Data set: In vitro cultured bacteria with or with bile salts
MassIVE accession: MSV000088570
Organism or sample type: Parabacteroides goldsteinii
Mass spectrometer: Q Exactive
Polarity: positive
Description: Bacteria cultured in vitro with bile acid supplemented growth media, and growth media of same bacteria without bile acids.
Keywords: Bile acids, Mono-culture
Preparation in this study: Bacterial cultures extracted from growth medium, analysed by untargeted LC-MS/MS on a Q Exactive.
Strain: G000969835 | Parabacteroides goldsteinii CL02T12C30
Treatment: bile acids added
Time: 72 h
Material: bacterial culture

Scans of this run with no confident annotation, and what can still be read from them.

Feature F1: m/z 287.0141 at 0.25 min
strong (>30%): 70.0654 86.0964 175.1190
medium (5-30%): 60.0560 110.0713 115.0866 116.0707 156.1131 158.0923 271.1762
Low-mass fragments fit 86.0964 C5H12N+, 70.0654 C4H8N+. Often a marker: 86.0964 (leucine or isoleucine immonium), 70.0654 (proline immonium); isomers are possible. No confident formula. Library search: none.

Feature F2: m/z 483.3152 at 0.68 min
strong (>30%): 253.1521 [C11H22N2NaO3+]
medium (5-30%): 70.0654 [C4H8N+] 72.0812 [C4H10N+] 84.0808 [C5H10N+] 86.0965 [C5H12N+] 110.0713 [C5H8N3+] 129.1025 [C6H13N2O+] 251.1369 [C11H20N2NaO3+] 251.1505 [C12H19N4O2+] 254.1557
Ion formula probably C22H44N4NaO6+. Likely class: Carboxylic acids and derivatives.

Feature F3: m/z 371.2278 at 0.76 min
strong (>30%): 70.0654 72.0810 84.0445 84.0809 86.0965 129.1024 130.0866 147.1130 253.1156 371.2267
Low-mass fragments fit 147.1130 C6H15N2O2+, 130.0866 C6H12NO2+, 129.1024 C6H13N2O+, 86.0965 C5H12N+, 84.0809 C5H10N+, 84.0445 C4H6NO+, 72.0810 C4H10N+, 70.0654 C4H8N+. Often a marker: 86.0965 (leucine or isoleucine immonium), 84.0809 (lysine or pipecolate immonium), 84.0445 (glutamate or glutamine fragment); isomers are possible. No confident formula. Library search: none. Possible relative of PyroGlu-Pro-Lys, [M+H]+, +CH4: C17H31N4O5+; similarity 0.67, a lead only.

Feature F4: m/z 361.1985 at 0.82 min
strong (>30%): 70.0654 [C4H8N+] 72.0810 [C4H10N+] 74.0603 [C3H8NO+] 86.0965 [C5H12N+] 119.0818 [C4H11N2O2+] 129.1024 [C6H13N2O+] 230.1135 361.1980 [C17H25N6O3+ (precursor)]
medium (5-30%): 84.0808 [C5H10N+] 132.1023 [C6H14NO2+]
Ion formula probably C17H25N6O3+. This scan alone may not settle the call.
Structure candidates for C17H24N6O3 [M+H]+, most likely first: N=C(N)NCCCC(N)C(=O)NC(Cc1c[nH]c2ccccc12)C(=O)O: 0.12; none of these: 0.88

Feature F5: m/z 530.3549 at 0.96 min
strong (>30%): 70.0654 [C4H8N+] 86.0965 [C5H12N+] 116.0708 [C5H10NO2+] 229.1546 [C11H21N2O3+]
medium (5-30%): 72.0810 [C4H10N+] 84.0809 [C5H10N+] 110.0714 [C5H8N3+] 129.1025 [C6H13N2O+] 185.1650 [C10H21N2O+] 213.1601 [C11H21N2O2+]
Ion formula probably C25H48N5O7+. This spectrum alone may not be enough to confirm it.

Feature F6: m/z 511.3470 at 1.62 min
strong (>30%): 267.1679 [C12H24N2NaO3+]
medium (5-30%): 70.0654 [C4H8N+] 154.0840 [C6H13NNaO2+] 268.1716
weak (<5%): 84.0809 [C5H10N+] 86.0966 [C5H12N+] 91.8890 129.1028 143.1183 244.1286
Tentatively Leucylleucine, CC(C)CC(N)C(=O)NC(CC(C)C)C(=O)O or a related isomer (C12H24N2O3, [2M+Na]+). Likely class: Carboxylic acids and derivatives. Another ion of the same compound would help confirm this.

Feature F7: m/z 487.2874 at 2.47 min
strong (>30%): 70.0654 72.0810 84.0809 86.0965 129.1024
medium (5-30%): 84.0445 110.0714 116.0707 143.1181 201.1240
Low-mass fragments fit 143.1181 C7H15N2O+, 129.1024 C6H13N2O+, 116.0707 C5H10NO2+, 110.0714 C5H8N3+, 86.0965 C5H12N+, 84.0809 C5H10N+, 84.0445 C4H6NO+, 72.0810 C4H10N+, 70.0654 C4H8N+. Often a marker: 86.0965 (leucine or isoleucine immonium), 84.0809 (lysine or pipecolate immonium), 70.0654 (proline immonium); isomers are possible. Ranked ion formulas (unconfirmed): C21H39N6O7+ 0.23. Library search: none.

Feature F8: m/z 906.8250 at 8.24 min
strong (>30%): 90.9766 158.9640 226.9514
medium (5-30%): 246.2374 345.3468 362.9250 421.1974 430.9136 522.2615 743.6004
Likely salt cluster ion: C13H9O22F6Na12+. This scan alone may not settle the call.

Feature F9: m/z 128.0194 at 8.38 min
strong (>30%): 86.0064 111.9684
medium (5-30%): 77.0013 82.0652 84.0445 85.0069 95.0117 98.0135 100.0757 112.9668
No confident formula. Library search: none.
